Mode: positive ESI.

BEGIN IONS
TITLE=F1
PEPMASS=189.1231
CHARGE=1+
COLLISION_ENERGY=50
72.080 67 C4H10N+ loss of C4H7NO3
78.970 59
86.097 100 C5H12N+ loss of C3H5NO3
113.069 57
END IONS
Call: C8H17N2O3+; most likely C8H16N2O3 as [M+H]+. No structure assigned. Likely class: Carboxylic acids and derivatives. (p = 0.79). Retention 1179 s.

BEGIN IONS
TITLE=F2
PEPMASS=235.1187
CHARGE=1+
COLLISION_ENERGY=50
70.065 27 C4H8N+ loss of C7H7N3O2
82.052 22
97.989 10
110.071 100 C5H8N3+ loss of C6H7NO2
235.120 74 precursor
END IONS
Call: [M+H]+ of C11H14N4O2; best candidate, uncertain: Cyclo(his-pro), O=C1C(Cc2cnc[nH]2)N=C(O)C2CCCN12. Likely class: Carboxylic acids and derivatives. (p = 0.61). Retention 1179 s.
Structure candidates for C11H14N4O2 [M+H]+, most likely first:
  Cyclo(his-pro), O=C1C(Cc2cnc[nH]2)N=C(O)C2CCCN12 (0.61)
  not listed (0.39)

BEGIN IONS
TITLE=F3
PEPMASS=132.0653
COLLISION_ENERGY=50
41.039 6 C3H5+ loss of C2H5NO3
44.049 18 C2H6N+ loss of C3H4O3
56.049 16 C3H6N+ loss of C2H4O3
57.033 51 C3H5O+ loss of C2H5NO2
58.029 18 C2H4NO+ loss of C3H6O2
58.065 5 C3H8N+ loss of C2H2O3
68.049 11 C4H6N+ loss of CH2O2 + H2O
69.033 4 C4H5O+ loss of CH5NO2
69.070 5
84.044 6 C4H6NO+ loss of CH4O2
86.060 10 C4H8NO+ loss of CH2O2
86.096 100
132.065 54 precursor
END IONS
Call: The ion is C5H10NO3+. Likely class: Carboxylic acids and derivatives. (p = 0.99) The spectrum may be mixed. Retention 1181 s.

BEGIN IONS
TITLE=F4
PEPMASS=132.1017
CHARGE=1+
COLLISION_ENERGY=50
41.038 8 C3H5+ loss of C3H9NO2
44.049 14 C2H6N+ loss of C4H8O2
46.029 4 CH4NO+ loss of C5H10O
56.049 14 C3H6N+ loss of C3H8O2
57.033 47 C3H5O+ loss of C3H9NO
58.029 17 C2H4NO+ loss of C4H10O
58.065 4 C3H8N+ loss of C3H6O2
68.049 8 C4H6N+ loss of C2H8O2
69.070 4 C5H9+ loss of CH5NO2
84.044 7 C4H6NO+ loss of C2H8O
86.060 8 C4H8NO+ loss of C2H6O
86.096 100 C5H12N+ loss of CH2O2
114.056 4
END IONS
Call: [M+H]+ of C6H13NO2; probably Leucine, CC(C)CC(N)C(=O)O or a near isomer. Likely class: Carboxylic acids and derivatives. (p = 0.83). Retention 1179 s.
Structure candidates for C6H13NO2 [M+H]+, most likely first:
  Leucine, CC(C)CC(N)C(=O)O (0.83)
  not listed (0.17)

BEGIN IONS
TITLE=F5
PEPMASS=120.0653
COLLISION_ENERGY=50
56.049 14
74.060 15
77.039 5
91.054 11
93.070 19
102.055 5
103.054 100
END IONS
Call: The ion is C4H10NO3+. Retention 1180 s.

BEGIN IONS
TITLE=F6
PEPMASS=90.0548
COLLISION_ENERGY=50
44.049 100 C2H6N+ loss of CH2O2
72.080 4
90.055 5 precursor
END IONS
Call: [M+H]+ of C3H7NO2; best candidate, uncertain: Alanine, CC(N)C(=O)O. Likely class: Carboxylic acids and derivatives. (p = 0.51). Retention 1179 s.
Structure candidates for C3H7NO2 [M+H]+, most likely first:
  Alanine, CC(N)C(=O)O (0.51)
  Sarcosine, CNCC(=O)O (0.13)
  not listed (0.36)

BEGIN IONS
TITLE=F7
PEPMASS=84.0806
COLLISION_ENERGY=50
56.049 32 C3H6N+ loss of C2H4
64.045 4
84.081 100 precursor
END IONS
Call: C5H10N+; most likely C5H9N as [M+H]+. No structure assigned. (p = 0.73). Retention 1179 s.
Structure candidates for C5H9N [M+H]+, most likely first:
  Pentanenitrile, CCCCC#N (0.05)
  2-Methylbutyronitrile, CCC(C)C#N (0.05)
  not listed (0.90)

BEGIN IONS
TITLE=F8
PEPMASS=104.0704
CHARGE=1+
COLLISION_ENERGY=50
56.049 100 C3H6N+ loss of CH4O2
58.065 7 C3H8N+ loss of CH2O2
61.011 81
74.060 5 C3H8NO+ loss of CH2O
104.071 6 precursor
END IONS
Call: C4H10NO2+; most likely C4H9NO2 as [M+H]+. No structure assigned. (p = 0.86). Retention 1179 s.
Structure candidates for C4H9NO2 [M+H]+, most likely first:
  (3-aminooxetan-3-yl)methanol, NC1(CO)COC1 (0.11)
  not listed (0.89)

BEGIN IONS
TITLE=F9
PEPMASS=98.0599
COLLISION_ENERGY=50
70.065 100 C4H8N+ loss of CO
95.071 17
98.060 23 precursor
END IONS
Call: [M+H-H2O]+ of C5H9NO2; best candidate, uncertain: Proline, O=C(O)C1CCCN1. This scan alone may not settle the call. (p = 0.53). Retention 1179 s.
Structure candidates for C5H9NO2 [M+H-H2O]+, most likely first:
  Proline, O=C(O)C1CCCN1 (0.53)
  not listed (0.47)

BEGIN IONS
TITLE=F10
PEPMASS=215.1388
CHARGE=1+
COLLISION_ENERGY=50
70.065 100 C4H8N+ loss of C6H11NO3
END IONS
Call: [M+H]+ of C10H18N2O3; probably H-Pro-Val-OH, CC(C)C(NC(=O)C1CCCN1)C(=O)O or a near isomer. (p = 0.77). Retention 1177 s.
Structure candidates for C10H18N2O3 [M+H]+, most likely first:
  H-Pro-Val-OH, CC(C)C(NC(=O)C1CCCN1)C(=O)O (0.77)
  not listed (0.23)

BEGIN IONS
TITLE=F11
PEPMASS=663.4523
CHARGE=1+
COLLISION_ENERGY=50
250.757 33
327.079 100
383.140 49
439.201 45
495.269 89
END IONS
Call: The ion is C42H64O4P+. Retention 1181 s.

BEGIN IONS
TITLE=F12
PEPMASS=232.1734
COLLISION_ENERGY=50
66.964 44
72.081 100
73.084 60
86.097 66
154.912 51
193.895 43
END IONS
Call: The ion is C11H23N2O3+. The selected precursor is its M+1 isotope peak. Retention 1181 s.

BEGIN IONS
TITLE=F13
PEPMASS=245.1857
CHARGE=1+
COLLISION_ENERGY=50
69.070 15 C5H9+ loss of C7H16N2O3
69.956 7
70.065 32 C4H8N+ loss of C8H17NO3
86.096 100 C5H12N+ loss of C7H13NO3
120.081 14 C8H10N+ loss of C4H15NO3
163.942 8
181.097 7
END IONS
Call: Tentatively H-Leu-Ile-OH, CCC(C)C(NC(=O)C(N)CC(C)C)C(=O)O or a related isomer (C12H24N2O3, [M+H]+). Likely class: Carboxylic acids and derivatives. (p = 0.57). Retention 1181 s.

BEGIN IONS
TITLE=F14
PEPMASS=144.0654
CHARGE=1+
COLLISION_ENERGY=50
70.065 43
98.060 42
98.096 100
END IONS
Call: C6H10NO3+; most likely C6H9NO3 as [M+H]+. No structure assigned. The spectrum may be mixed. Retention 1179 s.

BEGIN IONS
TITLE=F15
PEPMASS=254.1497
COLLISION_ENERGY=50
70.065 100 C4H8N+ loss of C8H12N2O3
125.070 71 C6H9N2O+ loss of C6H11NO2
137.071 29 C7H9N2O+ loss of C5H11NO2
195.114 51
209.129 89 C11H17N2O2+ loss of CH3NO
END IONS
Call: Best ion formula, uncertain: C12H20N3O3+. (p = 0.70). Retention 1182 s.

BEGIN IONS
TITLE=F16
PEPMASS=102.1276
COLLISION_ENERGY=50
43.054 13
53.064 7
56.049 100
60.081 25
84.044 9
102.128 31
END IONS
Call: C6H16N+; most likely C6H15N as [M+H]+. No structure assigned. The spectrum may be mixed. Retention 1180 s.

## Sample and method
Source: Escherichia coli
MS platform: Thermo Orbitrap Exploris 240
Time: 2 h
Strain: clinical isolate
Treatment: untreated growth control
Material: culture supernatant
Sample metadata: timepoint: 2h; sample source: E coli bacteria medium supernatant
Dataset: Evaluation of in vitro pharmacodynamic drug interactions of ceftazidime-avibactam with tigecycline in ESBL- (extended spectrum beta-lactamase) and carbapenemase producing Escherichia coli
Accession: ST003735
